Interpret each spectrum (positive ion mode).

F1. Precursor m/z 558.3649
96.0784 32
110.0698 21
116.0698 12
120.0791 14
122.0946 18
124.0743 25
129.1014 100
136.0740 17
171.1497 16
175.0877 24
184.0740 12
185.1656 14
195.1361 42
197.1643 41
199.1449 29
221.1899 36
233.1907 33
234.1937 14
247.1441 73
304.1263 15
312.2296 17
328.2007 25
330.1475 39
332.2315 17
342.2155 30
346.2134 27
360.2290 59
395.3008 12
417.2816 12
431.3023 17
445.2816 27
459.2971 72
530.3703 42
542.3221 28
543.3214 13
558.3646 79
Neutral losses: CO to 530.3703. Fragments with one fitting formula: 116.0698 C5H10NO2+. Observed at 7.4 min.

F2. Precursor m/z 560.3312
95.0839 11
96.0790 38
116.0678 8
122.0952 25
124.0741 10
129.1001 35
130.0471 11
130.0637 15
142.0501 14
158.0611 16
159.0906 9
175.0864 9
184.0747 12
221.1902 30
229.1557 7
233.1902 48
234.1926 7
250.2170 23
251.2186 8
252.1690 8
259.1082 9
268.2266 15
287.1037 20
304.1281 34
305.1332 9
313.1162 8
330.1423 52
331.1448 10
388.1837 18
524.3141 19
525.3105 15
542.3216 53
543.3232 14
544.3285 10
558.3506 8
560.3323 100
Formula candidates: C30H46N3O7+ 0.36. Neutral losses: H2O to 542.3216. Fragments with one fitting formula: 116.0678 C5H10NO2+. Observed at 7.5 min.

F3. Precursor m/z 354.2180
95.0840 2
96.0789 2
117.0690 3
122.0948 2
123.1166 3
124.0748 4
128.0645 1
129.1011 10 C6H13N2O+
130.0640 4 C9H8N+
130.1041 2
142.0842 2
143.0730 3
144.0794 100 C10H10N+
145.0832 7
146.0868 1
148.1225 1
156.0825 2
168.1012 2
171.0916 2
211.1437 2
239.1067 2
240.1142 3
241.1341 5
250.2161 1
253.1869 1
266.0897 1
268.1077 26 C15H14N3O2+
269.1145 4
283.1706 2
310.1554 2
311.1629 32
312.1696 18 C18H22N3O2+
313.1737 4
324.2552 1
338.2679 1
354.2150 4 precursor
Best ion formula, uncertain: C21H28N3O2+. Class: Indoles and derivatives. Confidence 0.51. Observed at 7.6 min.

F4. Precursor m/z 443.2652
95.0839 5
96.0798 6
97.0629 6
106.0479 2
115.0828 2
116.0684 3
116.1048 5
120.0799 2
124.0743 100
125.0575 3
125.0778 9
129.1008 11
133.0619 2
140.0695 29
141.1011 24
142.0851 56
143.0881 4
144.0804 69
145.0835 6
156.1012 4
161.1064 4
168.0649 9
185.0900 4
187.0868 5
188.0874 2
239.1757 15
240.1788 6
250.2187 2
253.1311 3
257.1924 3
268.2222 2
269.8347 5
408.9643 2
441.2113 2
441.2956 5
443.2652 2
Formula candidates: C29H35N2O2+ 0.14. Observed at 7.8 min.

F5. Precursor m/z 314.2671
95.0836 4 C7H11+
96.0788 11 C6H10N+
103.0524 4 C8H7+
105.0681 100 C8H9+
106.0715 9
109.0997 1
128.1055 3
174.1273 2
229.0971 1
229.1334 2
235.2052 11 C16H27O+
236.2090 2
245.1641 1
253.2156 2
264.2316 1
282.2420 4 C17H32NO2+
287.2115 6
288.2150 1
314.2682 2 precursor
Best ion formula, uncertain: C18H36NO3+. Confidence 0.79. Observed at 7.9 min.

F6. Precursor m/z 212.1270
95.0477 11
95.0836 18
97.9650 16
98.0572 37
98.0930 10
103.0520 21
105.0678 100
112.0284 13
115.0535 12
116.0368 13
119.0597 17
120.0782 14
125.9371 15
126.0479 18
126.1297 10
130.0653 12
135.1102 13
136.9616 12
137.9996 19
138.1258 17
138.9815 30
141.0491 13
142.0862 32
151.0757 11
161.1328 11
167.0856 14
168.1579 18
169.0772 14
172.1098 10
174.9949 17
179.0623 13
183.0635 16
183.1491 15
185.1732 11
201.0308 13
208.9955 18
Best ion formula, uncertain: C11H18NO3+. Much of the strong signal is not assigned to this ion. Observed at 7.9 min.

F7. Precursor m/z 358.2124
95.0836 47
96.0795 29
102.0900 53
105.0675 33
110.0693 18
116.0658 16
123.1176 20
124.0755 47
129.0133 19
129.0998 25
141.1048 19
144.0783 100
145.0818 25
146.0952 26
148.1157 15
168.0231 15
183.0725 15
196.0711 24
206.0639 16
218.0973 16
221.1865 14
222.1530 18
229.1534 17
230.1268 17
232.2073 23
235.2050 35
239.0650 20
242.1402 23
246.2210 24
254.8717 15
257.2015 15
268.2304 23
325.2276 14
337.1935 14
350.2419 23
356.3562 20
Formula candidates: C20H28N3O3+ 0.12. Observed at 8.2 min.

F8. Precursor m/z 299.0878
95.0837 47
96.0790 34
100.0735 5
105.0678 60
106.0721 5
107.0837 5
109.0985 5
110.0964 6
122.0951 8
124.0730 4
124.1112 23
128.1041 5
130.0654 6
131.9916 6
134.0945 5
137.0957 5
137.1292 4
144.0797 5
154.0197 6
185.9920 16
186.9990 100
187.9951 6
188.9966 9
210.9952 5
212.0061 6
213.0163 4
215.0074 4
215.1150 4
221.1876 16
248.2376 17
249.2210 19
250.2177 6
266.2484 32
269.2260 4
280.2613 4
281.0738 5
Formula candidates: C12H15N2O7+ 0.27. Fragments with one fitting formula: 110.0964 C7H12N+. Observed at 8.3 min.

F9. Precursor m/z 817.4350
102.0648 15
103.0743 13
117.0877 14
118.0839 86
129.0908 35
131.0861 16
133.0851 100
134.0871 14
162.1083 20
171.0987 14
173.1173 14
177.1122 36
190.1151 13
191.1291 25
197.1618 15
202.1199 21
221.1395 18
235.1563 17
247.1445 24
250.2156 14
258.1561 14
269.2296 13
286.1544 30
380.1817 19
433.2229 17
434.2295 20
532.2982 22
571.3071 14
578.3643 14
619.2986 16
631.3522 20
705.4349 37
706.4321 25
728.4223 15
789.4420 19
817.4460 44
Neutral losses: CO to 789.4420. Fragments with one fitting formula: 118.0839 C5H12NO2+. Observed at 8.7 min.

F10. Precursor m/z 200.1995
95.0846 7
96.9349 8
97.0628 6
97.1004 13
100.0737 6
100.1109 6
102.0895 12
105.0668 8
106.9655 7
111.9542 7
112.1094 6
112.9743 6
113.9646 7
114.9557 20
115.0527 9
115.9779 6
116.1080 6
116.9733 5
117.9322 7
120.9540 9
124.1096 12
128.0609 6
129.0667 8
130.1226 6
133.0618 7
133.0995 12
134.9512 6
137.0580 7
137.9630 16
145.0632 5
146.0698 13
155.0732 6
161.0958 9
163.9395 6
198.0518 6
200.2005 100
Best ion formula, uncertain: C12H26NO+. A better scan would help confirm this. Observed at 9.6 min.

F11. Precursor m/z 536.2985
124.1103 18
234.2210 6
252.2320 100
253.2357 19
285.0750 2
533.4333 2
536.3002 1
Formula candidates: C32H42NO6+ 0.14. Observed at 10.0 min.

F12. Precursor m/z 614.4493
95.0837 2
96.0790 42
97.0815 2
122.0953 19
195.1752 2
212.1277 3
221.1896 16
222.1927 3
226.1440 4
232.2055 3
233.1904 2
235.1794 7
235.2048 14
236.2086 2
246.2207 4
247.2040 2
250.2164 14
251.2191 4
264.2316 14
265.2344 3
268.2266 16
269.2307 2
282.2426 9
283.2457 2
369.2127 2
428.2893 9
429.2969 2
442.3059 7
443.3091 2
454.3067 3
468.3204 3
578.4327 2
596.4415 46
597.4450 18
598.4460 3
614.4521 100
Formula candidates: C41H60NO3+ 0.43; C36H60N3O5+ 0.40. Observed at 10.1 min.

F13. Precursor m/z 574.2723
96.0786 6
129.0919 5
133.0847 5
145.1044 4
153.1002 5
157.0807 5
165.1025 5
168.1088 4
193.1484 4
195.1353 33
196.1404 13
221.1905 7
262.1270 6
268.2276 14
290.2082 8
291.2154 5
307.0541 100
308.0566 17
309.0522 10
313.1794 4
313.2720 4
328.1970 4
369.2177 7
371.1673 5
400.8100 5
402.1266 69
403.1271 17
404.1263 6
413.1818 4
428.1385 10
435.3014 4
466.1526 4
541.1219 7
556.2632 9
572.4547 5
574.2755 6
No confident match or formula. Observed at 10.2 min.

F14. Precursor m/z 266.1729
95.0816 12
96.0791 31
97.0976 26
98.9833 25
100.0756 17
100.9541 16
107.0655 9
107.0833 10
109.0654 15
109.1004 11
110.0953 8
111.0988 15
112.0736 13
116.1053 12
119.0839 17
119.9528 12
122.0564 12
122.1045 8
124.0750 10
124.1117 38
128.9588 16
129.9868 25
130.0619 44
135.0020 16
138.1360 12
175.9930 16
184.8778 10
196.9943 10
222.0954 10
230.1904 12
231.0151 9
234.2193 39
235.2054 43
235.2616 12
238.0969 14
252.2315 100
Best ion formula, uncertain: C15H24NO3+. Much of the strong signal is not assigned to this ion. Observed at 13.1 min.

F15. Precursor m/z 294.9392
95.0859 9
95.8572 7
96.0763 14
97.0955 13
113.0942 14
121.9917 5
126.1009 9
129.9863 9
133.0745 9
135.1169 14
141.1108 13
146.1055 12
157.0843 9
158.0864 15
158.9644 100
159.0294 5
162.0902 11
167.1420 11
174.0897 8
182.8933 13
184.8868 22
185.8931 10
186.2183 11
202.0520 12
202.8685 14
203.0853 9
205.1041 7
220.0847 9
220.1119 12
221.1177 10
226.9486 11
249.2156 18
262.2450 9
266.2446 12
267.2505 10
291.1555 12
No annotation. Observed at 14.6 min.

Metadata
Organism or sample type: Xenorhabdus
Mass spectrometer: impact
Study design: UPLC-HRMS screen of 30 entomopathogenic bacterial strains of the genera Xenorhabdus and Photorhabdus. Culture extracts of each strain were measured alongside blanks and medium controls to compare their metabolite profiles.
Preparation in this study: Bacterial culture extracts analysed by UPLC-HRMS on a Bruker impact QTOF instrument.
Dataset: Xenorhabdus Photorhabdus GoetheUni
